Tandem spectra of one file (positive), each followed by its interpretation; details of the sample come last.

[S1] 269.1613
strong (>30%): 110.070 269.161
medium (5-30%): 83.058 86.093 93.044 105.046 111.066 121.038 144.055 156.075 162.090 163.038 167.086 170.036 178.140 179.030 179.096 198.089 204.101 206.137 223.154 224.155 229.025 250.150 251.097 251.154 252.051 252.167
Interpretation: [M+H]+ of C12H20N4O3; a weak lead is Histidinyl-Isoleucine, CCC(C)C(NC(=O)C(N)Cc1c[nH]cn1)C(=O)O or something close to it. Class: Carboxylic acids and derivatives. Retention 72 s.
Ranked candidates for C12H20N4O3 [M+H]+: 0.22 Histidinyl-Isoleucine, CCC(C)C(NC(=O)C(N)Cc1c[nH]cn1)C(=O)O; 0.16 Histidinyl-Leucine, CC(C)CC(NC(=O)C(N)Cc1c[nH]cn1)C(=O)O; 0.62 other
Assigned peaks: 93.044 C5H5N2+; 110.070 C5H8N3+; 111.066 C4H7N4+; 121.038 C6H5N2O+; 144.055 C8H6N3+; 156.075 C6H10N3O2+; 162.090 C10H12NO+; 223.154 C11H19N4O+ (loss of CH2O2); 269.161 C12H21N4O3+ precursor

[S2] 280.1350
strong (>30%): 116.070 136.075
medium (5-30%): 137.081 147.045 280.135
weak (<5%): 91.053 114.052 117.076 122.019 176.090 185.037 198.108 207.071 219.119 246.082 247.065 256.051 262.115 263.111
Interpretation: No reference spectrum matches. Formula candidates: C15H22NO2S+ (47% of fragment height). Fragments with one fitting formula: 116.070 C5H10NO2+. Retention 72 s.

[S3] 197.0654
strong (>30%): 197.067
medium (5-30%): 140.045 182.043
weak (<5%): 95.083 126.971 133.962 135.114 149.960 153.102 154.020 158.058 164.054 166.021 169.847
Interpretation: Tentatively 1,7-dimethyluric acid, Cn1c(=O)[nH]c2[nH]c(=O)n(C)c2c1=O (C7H8N4O3, [M+H]+). Retention 75 s.

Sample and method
Organism or sample type: Homo sapiens
MS platform: maXis impact HD
Sample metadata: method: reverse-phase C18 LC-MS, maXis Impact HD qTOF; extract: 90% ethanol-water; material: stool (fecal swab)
Data set: American Gut Phase 1 - Metabolomics
Accession: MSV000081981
